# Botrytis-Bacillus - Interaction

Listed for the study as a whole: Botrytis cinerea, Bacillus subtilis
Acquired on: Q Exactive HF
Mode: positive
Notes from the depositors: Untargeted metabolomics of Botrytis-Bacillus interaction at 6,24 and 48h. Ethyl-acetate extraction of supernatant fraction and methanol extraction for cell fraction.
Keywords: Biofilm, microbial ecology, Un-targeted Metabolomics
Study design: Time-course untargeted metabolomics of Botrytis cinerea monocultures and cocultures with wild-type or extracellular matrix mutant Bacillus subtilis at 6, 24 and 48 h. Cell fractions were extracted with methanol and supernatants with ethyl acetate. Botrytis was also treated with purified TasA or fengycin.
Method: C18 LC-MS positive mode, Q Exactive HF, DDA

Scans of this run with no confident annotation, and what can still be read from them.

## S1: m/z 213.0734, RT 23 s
72.0813:10 125.0713:9 130.9824:4 144.9976:7 151.0363:8[C6H8NaO3+] 181.0471:100[C7H10NaO4+] 185.0292:4 195.0763:11 195.0914:9 213.0734:66[precursor]
-> Likely formula C8H14O5 ([M+Na]+, ion C8H14NaO5+).

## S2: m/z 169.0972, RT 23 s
70.0658:87[C4H8N+ pyrrolinium (proline/pyrrolidine immonium)] 72.0450:9[C3H6NO+] 96.0811:4[C6H10N+] 98.0605:20[C5H8NO+] 123.0442:6[C7H7O2+] 141.1024:8[C7H13N2O+] 169.0972:100[precursor]
-> [M+H]+ of C8H12N2O2, probably Cyclo(-Ala-Pro), CC1N=C(O)C2CCCN2C1=O. Class: Carboxylic acids and derivatives.
Structure candidates for C8H12N2O2 [M+H]+, most likely first: Cyclo(-Ala-Pro), CC1N=C(O)C2CCCN2C1=O (70%); none of these (30%)

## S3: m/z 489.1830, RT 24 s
81.0340:8[C5H5O+] 97.0288:34[C5H5O2+] 111.0440:17[C6H7O2+] 113.0598:12[C6H9O2+] 127.0390:8[C6H7O3+] 137.0459:100[C5H5N4O+] 259.0816:6[C11H15O7+] 263.0767:13[C10H15O8+] 281.0872:7[C10H17O9+] 313.1136:18[C11H21O10+] 489.1821:19[precursor]
-> Likely formula C19H28N4O11 ([M+H]+, ion C19H29N4O11+).

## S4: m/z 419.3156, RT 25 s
57.0706:56[C4H9+] 71.0862:100[C5H11+] 85.1018:50[C6H13+] 149.0233:87[C8H5O3+] 192.0128:4 221.1951:23 231.8295:5
-> Likely formula C26H42O4 ([M+H]+, ion C26H43O4+). Class: Benzene and substituted derivatives.
Structure candidates for C26H42O4 [M+H]+, most likely first: Diisononyl phthalate, CC(C)CCCCCCOC(=O)c1ccccc1C(=O)OCCCCCCC(C)C (30%); Bis(3,5,5-trimethylhexyl) phthalate, CC(CCOC(=O)c1ccccc1C(=O)OCCC(C)CC(C)(C)C)CC(C)(C)C (5%); bis(2,4-dimethylheptyl) benzene-1,2-dicarboxylate, CCCC(C)CC(C)COC(=O)c1ccccc1C(=O)OCC(C)CC(C)CCC (3%); none of these (62%)

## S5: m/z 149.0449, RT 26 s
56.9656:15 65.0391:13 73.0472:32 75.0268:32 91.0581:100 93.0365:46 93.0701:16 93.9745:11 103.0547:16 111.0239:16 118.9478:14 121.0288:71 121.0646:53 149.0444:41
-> Formula: undetermined. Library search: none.

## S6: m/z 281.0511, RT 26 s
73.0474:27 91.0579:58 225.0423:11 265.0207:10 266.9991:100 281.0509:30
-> Likely siloxane background ion.

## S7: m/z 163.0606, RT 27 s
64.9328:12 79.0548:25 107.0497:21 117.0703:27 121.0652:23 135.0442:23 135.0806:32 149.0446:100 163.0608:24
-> Likely siloxane background ion.

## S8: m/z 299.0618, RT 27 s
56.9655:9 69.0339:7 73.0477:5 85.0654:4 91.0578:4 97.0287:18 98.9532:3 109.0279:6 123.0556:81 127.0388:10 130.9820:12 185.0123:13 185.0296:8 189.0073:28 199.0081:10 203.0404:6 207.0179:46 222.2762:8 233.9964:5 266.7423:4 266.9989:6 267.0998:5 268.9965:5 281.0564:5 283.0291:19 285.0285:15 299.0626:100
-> Low-mass fragments fit 97.0287 C5H5O2+, 85.0654 C5H9O+, 69.0339 C4H5O+. Formula: undetermined. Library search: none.
